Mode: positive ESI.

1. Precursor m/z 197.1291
134.097 [999] "C9H12N+ loss of CH5NO2" | 197.129 [519] "C10H17N2O2+ (precursor)" | 84.081 [307] "C5H10N+ loss of C5H7NO2" | 130.087 [121] "C6H12NO2+ loss of C4H5N" | 152.071 [115] "C8H10NO2+ loss of C2H7N" | 70.066 [107] "C4H8N+ loss of C6H9NO2" | 72.081 [106] "C4H10N+ loss of C6H7NO2" | 135.100 [86] | 136.076 [63] "C8H10NO+ loss of C2H7NO" | 98.060 [59] "C5H8NO+ loss of C5H9NO" | 86.097 [57] "C5H12N+ loss of C5H5NO2" | 151.087 [50] "C8H11N2O+ loss of C2H6O" | 169.134 [49] "C9H17N2O+ loss of CO" | 170.082 [47]
Which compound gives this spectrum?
[M+H]+ of C10H16N2O2; best candidate, uncertain: alpha-Amino-1H-pyrrole-1-hexanoic acid, NC(CCCCn1cccc1)C(=O)O. A better scan would help confirm this. Estimated probability 0.53. Observed at 95 s.
Possible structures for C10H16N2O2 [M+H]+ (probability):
  alpha-Amino-1H-pyrrole-1-hexanoic acid, NC(CCCCn1cccc1)C(=O)O: 0.53
  Amyclenomycin, NC1C=CC(CCC(N)C(=O)O)C=C1: 0.05
  none of these: 0.42

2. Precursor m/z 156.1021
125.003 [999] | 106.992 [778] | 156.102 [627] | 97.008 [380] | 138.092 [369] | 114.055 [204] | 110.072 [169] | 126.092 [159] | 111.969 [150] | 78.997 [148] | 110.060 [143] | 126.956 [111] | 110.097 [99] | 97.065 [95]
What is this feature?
Likely formula C8H13NO2 ([M+H]+, ion C8H14NO2+). Much of the strong signal is not assigned to this ion. Observed at 96 s.

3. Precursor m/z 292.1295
188.071 [999] "C11H10NO2+ loss of C3H8N2O2" | 205.098 [488] "C11H13N2O2+ loss of C3H5NO2" | 292.130 [191] "C14H18N3O4+ (precursor)" | 60.045 [178] "C2H6NO+" | 189.075 [126] | 246.124 [126] "C13H16N3O2+ loss of CH2O2" | 146.060 [125] "C9H8NO+ loss of C5H10N2O3" | 115.051 [120] "C4H7N2O2+ loss of C10H11NO2" | 132.081 [106] "C9H10N+ loss of C5H8N2O4" | 130.066 [89] "C9H8N+ loss of C5H10N2O4" | 70.066 [81] "C4H8N+" | 86.097 [73] "C5H12N+" | 206.101 [71] | 120.081 [67] "C8H10N+ loss of C6H8N2O4"
Which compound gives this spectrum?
Likely NC(CO)C(=O)NC(Cc1c[nH]c2ccccc12)C(=O)O or a close isomer (C14H17N3O4, [M+H]+). Estimated probability 0.73. Observed at 96 s.
Possible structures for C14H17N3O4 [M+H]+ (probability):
  NC(CO)C(=O)NC(Cc1c[nH]c2ccccc12)C(=O)O: 0.73
  none of these: 0.27

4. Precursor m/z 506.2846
86.097 [999] "C5H12N+" | 185.093 [388] "C8H13N2O3+" | 298.176 [345] "C14H24N3O4+" | 215.139 [245] "C10H19N2O3+" | 74.060 [233] "C3H8NO+" | 203.103 [200] "C8H15N2O4+" | 191.103 [149] "C7H15N2O4+" | 130.087 [140] "C6H12NO2+" | 187.145 [134] "C9H19N2O2+" | 70.065 [129] "C4H8N+" | 175.108 [126] "C7H15N2O3+" | 286.176 [126] "C13H24N3O4+" | 116.071 [108] "C5H10NO2+" | 84.081 [104] "C5H10N+"
What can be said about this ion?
Best ion formula, uncertain: C21H40N5O9+. Estimated probability 0.65. Observed at 97 s.
Possible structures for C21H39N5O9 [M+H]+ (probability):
  CC(C)CC(NC(=O)C(NC(=O)C(N)C(C)O)C(C)O)C(=O)NC(C(=O)NC(C)C(=O)O)C(C)O (in silico): 0.11
  none of these: 0.89

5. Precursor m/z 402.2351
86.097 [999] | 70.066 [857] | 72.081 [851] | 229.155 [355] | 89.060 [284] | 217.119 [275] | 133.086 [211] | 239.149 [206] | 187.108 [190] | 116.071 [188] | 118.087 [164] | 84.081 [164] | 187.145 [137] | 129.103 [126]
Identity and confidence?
Small ions: 133.086 C6H13O3+, 129.103 C6H13N2O+, 118.087 C5H12NO2+, 116.071 C5H10NO2+, 89.060 C4H9O2+, 86.097 C5H12N+, 84.081 C5H10N+, 72.081 C4H10N+, 70.066 C4H8N+. Possible markers: 133.086 (polyethylene glycol unit), 89.060 (polyethylene glycol unit), 86.097 (leucine or isoleucine immonium). Candidate ion formulas, none certain: C17H32N5O6+ (97% of fragment height). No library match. Observed at 98 s.

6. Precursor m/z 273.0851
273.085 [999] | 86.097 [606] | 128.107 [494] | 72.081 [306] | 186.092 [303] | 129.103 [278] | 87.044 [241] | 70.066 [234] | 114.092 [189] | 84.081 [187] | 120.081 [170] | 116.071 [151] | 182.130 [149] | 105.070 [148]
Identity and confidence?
Small ions: 129.103 C6H13N2O+, 120.081 C8H10N+, 116.071 C5H10NO2+, 114.092 C6H12NO+, 105.070 C8H9+, 87.044 C4H7O2+, 86.097 C5H12N+, 84.081 C5H10N+, 72.081 C4H10N+, 70.066 C4H8N+. Possible markers: 120.081 (phenylalanine immonium), 86.097 (leucine or isoleucine immonium), 84.081 (lysine or pipecolate immonium). No confident formula. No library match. Observed at 98 s.

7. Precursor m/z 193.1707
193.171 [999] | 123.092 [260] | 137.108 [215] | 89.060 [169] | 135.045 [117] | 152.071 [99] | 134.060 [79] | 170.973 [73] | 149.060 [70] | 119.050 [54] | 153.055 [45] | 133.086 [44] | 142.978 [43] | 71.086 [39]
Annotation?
Best ion formula, uncertain: C12H21N2+. This spectrum alone may not be enough to confirm it. Observed at 98 s.

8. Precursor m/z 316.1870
86.097 [999] "C5H12N+" | 116.071 [731] "C5H10NO2+" | 173.129 [396] "C8H17N2O2+ loss of C6H9NO3" | 199.181 [260] "C11H23N2O+ loss of C3H3NO4" | 274.167 [197] | 105.070 [186] "C8H9+" | 70.066 [144] "C4H8N+" | 227.176 [114] "C12H23N2O2+ loss of C2H3NO3" | 203.140 [92] "C9H19N2O3+ loss of C5H7NO2" | 201.124 [77] "C9H17N2O3+ loss of C5H9NO2" | 72.081 [72] "C4H10N+" | 84.081 [66] "C5H10N+" | 272.173 [59] | 87.100 [59]
Which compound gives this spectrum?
[M+H]+ of C14H25N3O5; a weak lead is Ser-Leu-Pro, CC(C)CC(NC(=O)C(N)CO)C(=O)N1CCCC1C(=O)O or something close to it. Estimated probability 0.52. Observed at 99 s.
Possible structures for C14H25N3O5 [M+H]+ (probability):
  Ser-Ile-Pro, CCC(C)C(NC(=O)C(N)CO)C(=O)N1CCCC1C(=O)O: 0.17
  Ser-Leu-Pro, CC(C)CC(NC(=O)C(N)CO)C(=O)N1CCCC1C(=O)O: 0.05
  Ile-Ser-Pro, CCC(C)C(N)C(=O)NC(CO)C(=O)N1CCCC1C(=O)O: 0.05
  none of these: 0.73

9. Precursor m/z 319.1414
188.071 [999] "C11H10NO2+ loss of C4H9N3O2" | 175.090 [960] | 104.053 [889] | 274.166 [707] | 203.085 [562] | 130.065 [441] "C9H8N+ loss of C6H11N3O4" | 189.124 [371] | 302.113 [369] "C15H16N3O4+ loss of NH3" | 275.170 [348] | 130.070 [338] | 243.077 [311] "C13H11N2O3+ loss of C2H8N2O" | 72.081 [302] "C4H10N+" | 202.098 [278] "C11H12N3O+ loss of C4H7NO3" | 285.087 [276]
Annotation?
[M+H]+ of C15H18N4O4; a weak lead is Asn-Trp, NC(=O)CC(N)C(=O)NC(Cc1c[nH]c2ccccc12)C(=O)O or something close to it. Estimated probability 0.61. Observed at 103 s.
Possible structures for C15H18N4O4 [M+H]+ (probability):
  Asn-Trp, NC(=O)CC(N)C(=O)NC(Cc1c[nH]c2ccccc12)C(=O)O: 0.61
  none of these: 0.39

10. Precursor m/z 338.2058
338.205 [999] "C15H29N3NaO4+ (precursor)" | 239.137 [474] "C10H20N2NaO3+ loss of C5H9NO" | 120.081 [286] "C8H10N+" | 145.097 [252] "C6H13N2O2+ loss of C9H16NNaO2" | 140.069 [226] "C5H11NNaO2+ loss of C10H18N2O2" | 100.076 [220] "C5H10NO+" | 74.060 [204] "C3H8NO+" | 84.081 [169] "C5H10N+" | 72.081 [164] "C4H10N+" | 173.092 [163] "C7H13N2O3+ loss of C8H16NNaO" | 166.087 [143] "C9H12NO2+ loss of C6H17N2NaO2" | 70.065 [128] "C4H8N+" | 146.081 [117] "C6H12NO3+ loss of C9H17N2NaO" | 86.097 [107] "C5H12N+"
Which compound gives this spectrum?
[M+Na]+ of C15H29N3O4; a weak lead is CC(C)C(N)C(=O)NC(C(=O)NC(C(=O)O)C(C)C)C(C)C or something close to it. Another ion of the same compound would help confirm this. Estimated probability 0.57. Observed at 104 s.

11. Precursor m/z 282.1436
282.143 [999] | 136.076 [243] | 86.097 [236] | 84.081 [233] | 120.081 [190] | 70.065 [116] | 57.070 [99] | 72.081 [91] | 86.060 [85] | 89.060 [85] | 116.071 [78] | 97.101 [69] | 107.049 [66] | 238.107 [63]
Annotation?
Small ions: 136.076 C8H10NO+, 120.081 C8H10N+, 116.071 C5H10NO2+, 107.049 C7H7O+, 97.101 C7H13+, 89.060 C4H9O2+, 86.097 C5H12N+, 86.060 C4H8NO+, 84.081 C5H10N+, 72.081 C4H10N+, 70.065 C4H8N+, 57.070 C4H9+. Possible markers: 136.076 (tyrosine immonium), 120.081 (phenylalanine immonium), 89.060 (polyethylene glycol unit). No confident formula. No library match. Observed at 104 s.

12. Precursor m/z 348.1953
72.081 [999] "C4H10N+" | 171.149 [689] "C9H19N2O+ loss of C6H11NO3S" | 199.145 [236] "C10H19N2O2+ loss of C5H11NO2S" | 86.097 [198] "C5H12N+" | 150.059 [128] "C5H12NO2S+ loss of C10H18N2O2" | 84.081 [104] "C5H10N+" | 70.065 [101] "C4H8N+" | 188.071 [90] "C11H10NO2+ loss of C4H20N2O2S" | 120.081 [57] "C8H10N+" | 116.071 [54] "C5H10NO2+" | 249.127 [50] "C10H21N2O3S+ loss of C5H9NO" | 187.145 [49] "C9H19N2O2+ loss of C6H11NO2S" | 172.153 [46] | 73.084 [46]
Identity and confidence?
[M+H]+ of C15H29N3O4S; a weak lead is Val-Val-Met, CSCCC(NC(=O)C(NC(=O)C(N)C(C)C)C(C)C)C(=O)O or something close to it. Estimated probability 0.55. Observed at 105 s.
Possible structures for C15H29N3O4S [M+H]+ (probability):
  Val-Val-Met, CSCCC(NC(=O)C(NC(=O)C(N)C(C)C)C(C)C)C(=O)O: 0.55
  none of these: 0.45

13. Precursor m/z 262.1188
104.053 [999] | 188.071 [752] "C11H10NO2+ loss of C2H6N2O" | 56.050 [360] "C3H6N+" | 132.081 [264] "C9H10N+ loss of C4H6N2O3" | 205.098 [220] "C11H13N2O2+ loss of C2H3NO" | 216.114 [188] "C12H14N3O+ loss of CH2O2" | 130.066 [152] "C9H8N+ loss of C4H8N2O3" | 86.097 [142] "C5H12N+ loss of C8H4N2O3" | 85.040 [114] "C3H5N2O+ loss of C10H11NO2" | 262.119 [108] "C13H16N3O3+ (precursor)" | 189.074 [100] | 146.060 [96] "C9H8NO+ loss of C4H8N2O2" | 61.011 [95] | 215.139 [89]
Best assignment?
Ion formula C13H16N3O3+; adduct and structure open. Estimated probability 0.99. Observed at 106 s.

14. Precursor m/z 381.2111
110.072 [999] "C5H8N3+" | 381.211 [864] "C16H30N4NaO5+ (precursor)" | 223.156 [710] "C11H19N4O+ loss of C5H11NaO4" | 268.127 [490] "C10H19N3NaO4+ loss of C6H11NO" | 251.150 [479] "C12H19N4O2+ loss of C4H11NaO3" | 86.097 [255] "C5H12N+" | 178.134 [206] "C10H16N3+" | 169.059 [173] "C5H10N2NaO3+" | 70.066 [112] "C4H8N+" | 282.143 [111] "C11H21N3NaO4+ loss of C5H9NO" | 120.081 [105] "C8H10N+" | 84.081 [100] "C5H10N+" | 123.053 [73] "C4H8N2NaO+" | 138.067 [72] "C6H8N3O+"
What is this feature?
[M+Na]+ of C16H30N4O5; a weak lead is Gln-Val-Leu, CC(C)CC(NC(=O)C(NC(=O)C(N)CCC(N)=O)C(C)C)C(=O)O or something close to it. Another ion of the same compound would help confirm this. Estimated probability 0.51. Observed at 108 s.

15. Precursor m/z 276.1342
188.071 [999] "C11H10NO2+ loss of C3H8N2O" | 205.098 [521] "C11H13N2O2+ loss of C3H5NO" | 70.065 [147] "C4H8N+" | 276.135 [128] "C14H18N3O3+ (precursor)" | 146.060 [124] "C9H8NO+ loss of C5H10N2O2" | 120.081 [121] "C8H10N+ loss of C6H8N2O3" | 189.075 [120] | 86.097 [101] "C5H12N+ loss of C9H6N2O3" | 99.055 [83] "C4H7N2O+ loss of C10H11NO2" | 132.081 [80] "C9H10N+ loss of C5H8N2O3" | 260.104 [61] "C13H14N3O3+ loss of CH4" | 230.139 [60] | 206.101 [59] | 84.081 [58] "C5H10N+ loss of C9H8N2O3"
Annotation?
Likely Alanyl-tryptophan, CC(N)C(=O)NC(Cc1c[nH]c2ccccc12)C(=O)O or a close isomer (C14H17N3O3, [M+H]+). Estimated probability 0.71. Observed at 109 s.
Possible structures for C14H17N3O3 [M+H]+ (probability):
  Alanyl-tryptophan, CC(N)C(=O)NC(Cc1c[nH]c2ccccc12)C(=O)O: 0.71
  none of these: 0.29

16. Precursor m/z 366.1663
173.092 [999] "C7H13N2O3+ loss of C10H11NO3" | 120.081 [682] "C8H10N+" | 102.055 [634] "C4H8NO2+" | 268.127 [586] | 201.088 [524] "C8H13N2O4+ loss of C9H11NO2" | 166.087 [412] "C9H12NO2+" | 155.082 [383] "C7H11N2O2+" | 155.043 [319] | 86.097 [242] "C5H12N+" | 70.066 [186] "C4H8N+" | 72.081 [183] "C4H10N+" | 84.045 [144] "C4H6NO+" | 136.076 [137] "C8H10NO+" | 84.081 [126] "C5H10N+"
What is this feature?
[M+H]+ of C17H23N3O6; a weak lead is Glu-Ala-Phe, CC(NC(=O)C(N)CCC(=O)O)C(=O)NC(Cc1ccccc1)C(=O)O or something close to it. Estimated probability 0.52. Observed at 109 s.
Possible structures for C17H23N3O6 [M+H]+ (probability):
  Glu-Ala-Phe, CC(NC(=O)C(N)CCC(=O)O)C(=O)NC(Cc1ccccc1)C(=O)O: 0.42
  none of these: 0.58

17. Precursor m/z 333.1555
143.118 [999] "C7H15N2O+ loss of C9H6N2O3" | 187.145 [839] | 86.097 [528] "C5H12N+" | 315.146 [481] "C16H19N4O3+ loss of H2O" | 171.113 [448] "C8H15N2O2+ loss of C8H6N2O2" | 188.071 [331] "C11H10NO2+ loss of C5H11N3O2" | 130.066 [297] "C9H8N+" | 83.061 [218] "C4H7N2+" | 316.130 [192] "C16H18N3O4+ loss of NH3" | 70.066 [192] "C4H8N+" | 270.124 [174] "C15H16N3O2+ loss of CH5NO2" | 188.148 [157] | 101.071 [157] "C4H9N2O+" | 215.139 [145]
What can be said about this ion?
[M+H]+ of C16H20N4O4; a weak lead is Glutaminyl-tryptophan, NC(=O)CCC(N)C(=O)NC(Cc1c[nH]c2ccccc12)C(=O)O or something close to it. Likely class: Carboxylic acids and derivatives. Estimated probability 0.58. Observed at 110 s.
Possible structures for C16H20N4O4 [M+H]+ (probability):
  Glutaminyl-tryptophan, NC(=O)CCC(N)C(=O)NC(Cc1c[nH]c2ccccc12)C(=O)O: 0.58
  none of these: 0.42

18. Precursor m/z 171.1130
100.112 [999] "C6H14N+ loss of C2HNO2" | 86.097 [865] "C5H12N+ loss of C3H3NO2" | 148.977 [663] | 130.967 [421] | 142.147 [396] | 143.118 [300] "C7H15N2O+ loss of CO" | 126.092 [280] "C7H12NO+ loss of CH3NO" | 112.076 [251] "C6H10NO+ loss of C2H5NO" | 144.081 [240] | 89.071 [189] "C3H9N2O+ loss of C5H6O" | 72.045 [185] "C3H6NO+ loss of C5H9NO" | 75.056 [184] "C2H7N2O+ loss of C6H8O" | 72.081 [172] "C4H10N+ loss of C4H5NO2" | 107.951 [168]
What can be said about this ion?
Likely formula C8H14N2O2 ([M+H]+, ion C8H15N2O2+). Estimated probability 0.77. Observed at 110 s.
Possible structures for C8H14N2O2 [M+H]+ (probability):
  2-methyl-5-propan-2-yl-2,5-dihydropyrazine-3,6-diol, CC1N=C(O)C(C(C)C)N=C1O: 0.16
  none of these: 0.84

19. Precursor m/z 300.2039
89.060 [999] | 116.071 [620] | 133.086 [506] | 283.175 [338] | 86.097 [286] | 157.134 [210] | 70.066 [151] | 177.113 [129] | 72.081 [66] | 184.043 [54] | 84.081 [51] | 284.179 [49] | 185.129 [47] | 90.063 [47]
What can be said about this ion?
Candidate ion formulas, none certain: C13H26N5O3+ (67% of fragment height). Top candidate: [M+H]+ of C13H25N5O3. If C13H26N5O3+: fragment formulas: 185.129 C9H17N2O2+, 157.134 C8H17N2O+, 116.071 C5H10NO2+, 86.097 C5H12N+, 84.081 C5H10N+, 72.081 C4H10N+, 70.066 C4H8N+. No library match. Observed at 111 s.

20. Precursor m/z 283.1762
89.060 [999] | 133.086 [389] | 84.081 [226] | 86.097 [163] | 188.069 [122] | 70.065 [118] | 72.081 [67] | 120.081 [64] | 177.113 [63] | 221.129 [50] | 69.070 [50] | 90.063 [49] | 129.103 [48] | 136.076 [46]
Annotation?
Small ions: 133.086 C6H13O3+, 120.081 C8H10N+, 89.060 C4H9O2+, 86.097 C5H12N+, 84.081 C5H10N+, 72.081 C4H10N+, 70.065 C4H8N+. Possible markers: 133.086 (polyethylene glycol unit), 89.060 (polyethylene glycol unit), 86.097 (leucine or isoleucine immonium). Candidate ion formulas, none certain: C13H23N4O3+ (84% of fragment height). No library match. Observed at 111 s.

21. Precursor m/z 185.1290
126.092 [999] "C7H12NO+ loss of C2H5NO" | 185.129 [284] "C9H17N2O2+ (precursor)" | 83.086 [279] "C6H11+ loss of C3H6N2O2" | 55.055 [128] "C4H7+ loss of C5H10N2O2" | 127.095 [85] | 168.102 [66] "C9H14NO2+ loss of NH3" | 60.045 [36] | 117.980 [32] | 163.940 [32] | 126.055 [28] | 84.960 [26] | 86.097 [25] | 84.089 [18] | 140.107 [16]
Best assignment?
Likely formula C9H16N2O2 ([M+H]+, ion C9H17N2O2+). Estimated probability 0.76. Observed at 112 s.

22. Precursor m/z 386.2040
70.066 [999] "C4H8N+" | 386.204 [715] "C16H28N5O6+ (precursor)" | 116.071 [423] "C5H10NO2+" | 86.097 [381] "C5H12N+" | 114.067 [276] "C4H8N3O+" | 72.081 [228] "C4H10N+" | 166.098 [209] "C8H12N3O+" | 229.130 [203] "C9H17N4O3+ loss of C7H11NO3" | 215.139 [198] "C10H19N2O3+ loss of C6H9N3O3" | 84.081 [196] "C5H10N+" | 110.072 [174] "C5H8N3+" | 323.172 [130] "C15H23N4O4+ loss of CH5NO2" | 225.135 [114] | 271.141 [112] "C11H19N4O4+ loss of C5H9NO2"
Identity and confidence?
Best ion formula, uncertain: C16H28N5O6+. Estimated probability 0.70. Observed at 115 s.

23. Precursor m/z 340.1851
340.185 [999] "C14H27N3NaO5+ (precursor)" | 227.100 [442] "C8H16N2NaO4+ loss of C6H11NO" | 70.066 [406] "C4H8N+" | 84.081 [335] "C5H10N+" | 86.097 [306] "C5H12N+" | 116.071 [297] "C5H10NO2+" | 72.081 [235] "C4H10N+" | 136.076 [225] "C8H10NO+" | 241.116 [168] "C9H18N2NaO4+ loss of C5H9NO" | 128.032 [158] "C3H7NNaO3+" | 120.081 [152] "C8H10N+" | 144.081 [130] "C10H10N+ loss of C4H17N2NaO5" | 110.072 [127] "C5H8N3+" | 127.039 [122] "C6H7O3+"
What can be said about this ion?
Best ion formula, uncertain: C14H27N3NaO5+. Estimated probability 0.75. Observed at 116 s.

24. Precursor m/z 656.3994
70.066 [999] "C4H8N+" | 227.103 [820] "C10H15N2O4+" | 129.103 [572] "C6H13N2O+" | 199.108 [396] "C9H15N2O3+" | 415.219 [290] "C18H31N4O7+" | 298.141 [287] | 84.081 [205] "C5H10N+" | 86.097 [205] "C5H12N+" | 118.086 [163] "C5H12NO2+" | 116.071 [144] "C5H10NO2+" | 72.081 [120] "C4H10N+" | 416.225 [107] | 91.890 [93] | 357.853 [77]
What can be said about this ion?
Likely formula C30H53N7O9 ([M+H]+, ion C30H54N7O9+). Estimated probability 0.75. Observed at 117 s.
Possible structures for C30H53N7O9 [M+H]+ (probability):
  CCC(C)C(NC(=O)C(C)N)C(=O)N1CCCC1C(=O)NC(CCC(=O)O)C(=O)NC(CCCCN)C(=O)NC(C(=O)O)C(C)C (in silico): 0.10
  none of these: 0.90

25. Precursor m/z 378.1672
116.071 [999] "C5H10NO2+" | 120.081 [402] "C8H10N+" | 70.066 [372] "C4H8N+" | 72.081 [189] "C4H10N+" | 104.053 [181] | 84.081 [108] "C5H10N+" | 188.075 [103] | 217.097 [98] "C12H13N2O2+ loss of C6H11NO4" | 261.091 [97] | 86.097 [95] "C5H12N+" | 233.096 [93] "C17H13O+ loss of CH11N3O5" | 56.050 [90] "C3H6N+" | 235.108 [84] "C12H15N2O3+ loss of C6H9NO3" | 279.134 [79] "C14H19N2O4+ loss of C4H5NO2"
Identity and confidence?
Likely Phe-Asp-Pro, NC(Cc1ccccc1)C(=O)NC(CC(=O)O)C(=O)N1CCCC1C(=O)O or a close isomer (C18H23N3O6, [M+H]+). Likely class: Carboxylic acids and derivatives. Estimated probability 0.74. Observed at 117 s.
Possible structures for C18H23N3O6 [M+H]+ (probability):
  Phe-Asp-Pro, NC(Cc1ccccc1)C(=O)NC(CC(=O)O)C(=O)N1CCCC1C(=O)O: 0.74
  none of these: 0.26

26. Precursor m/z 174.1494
72.081 [999] "C4H10N+ loss of C5H10O2" | 156.139 [936] "C9H18NO+ loss of H2O" | 90.055 [554] "C3H8NO2+ loss of C6H12" | 156.102 [509] | 174.149 [439] "C9H20NO2+ (precursor)" | 118.087 [340] "C5H12NO2+ loss of C4H8" | 58.066 [279] "C3H8N+ loss of C6H12O2" | 57.070 [263] "C4H9+ loss of C5H11NO2" | 104.071 [244] "C4H10NO2+ loss of C5H10" | 85.065 [226] "C5H9O+ loss of C4H11NO" | 128.107 [192] "C7H14NO+ loss of C2H6O" | 86.097 [185] "C5H12N+ loss of C4H8O2" | 69.070 [148] "C5H9+ loss of C4H11NO2" | 71.050 [113] "C4H7O+ loss of C5H13NO"
Annotation?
Likely formula C9H19NO2 ([M+H]+, ion C9H20NO2+). Estimated probability 0.81. Observed at 118 s.
Possible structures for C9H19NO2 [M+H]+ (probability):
  9-aminononanoic acid, NCCCCCCCCC(=O)O: 0.11
  none of these: 0.89

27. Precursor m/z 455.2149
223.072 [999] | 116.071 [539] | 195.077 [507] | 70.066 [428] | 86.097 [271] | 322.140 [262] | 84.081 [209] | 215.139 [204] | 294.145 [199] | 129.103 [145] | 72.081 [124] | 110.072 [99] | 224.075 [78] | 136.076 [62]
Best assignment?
Small ions: 136.076 C8H10NO+, 129.103 C6H13N2O+, 116.071 C5H10NO2+, 110.072 C5H8N3+, 86.097 C5H12N+, 84.081 C5H10N+, 72.081 C4H10N+, 70.066 C4H8N+. Possible markers: 86.097 (leucine or isoleucine immonium), 84.081 (lysine or pipecolate immonium), 70.066 (proline immonium). Candidate ion formulas, none certain: C20H31N4O8+ (100% of fragment height). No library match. Observed at 120 s.

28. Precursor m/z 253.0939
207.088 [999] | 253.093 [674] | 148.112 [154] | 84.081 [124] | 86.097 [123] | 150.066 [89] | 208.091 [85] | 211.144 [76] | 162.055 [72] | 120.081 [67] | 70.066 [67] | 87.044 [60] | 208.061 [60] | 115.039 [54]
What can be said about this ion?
Precursor loses CH2O2 to 207.088. Small ions: 120.081 C8H10N+, 115.039 C5H7O3+, 87.044 C4H7O2+, 86.097 C5H12N+, 84.081 C5H10N+, 70.066 C4H8N+. Candidate ion formulas, none certain: C10H13N4O4+ (76% of fragment height). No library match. Observed at 120 s.

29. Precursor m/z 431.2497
86.097 [999] "C5H12N+" | 72.081 [482] "C4H10N+" | 70.065 [288] "C4H8N+" | 215.139 [246] "C10H19N2O3+" | 243.134 [204] "C11H19N2O4+ loss of C8H16N2O3" | 84.081 [170] "C5H10N+" | 116.071 [149] "C5H10NO2+" | 129.103 [128] "C6H13N2O+" | 189.124 [101] "C8H17N2O3+" | 213.160 [81] "C11H21N2O2+" | 110.072 [81] "C5H8N3+" | 187.144 [77] "C9H19N2O2+" | 185.165 [73] "C10H21N2O+" | 136.076 [70] "C8H10NO+"
Best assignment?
[M+H]+ of C19H34N4O7; a weak lead is CCC(C)C(N)C(=O)NC(C)C(=O)NC(C(=O)NC(CCC(=O)O)C(=O)O)C(C)C or something close to it. Estimated probability 0.51. Observed at 121 s.

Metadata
Species: Homo sapiens
Mass spectrometer: Q Exactive
Preparation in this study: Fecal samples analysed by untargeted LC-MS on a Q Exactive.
Material: feces
Clinical group: inflammatory bowel disease
Study: IBD Stool Samples Metabolomics
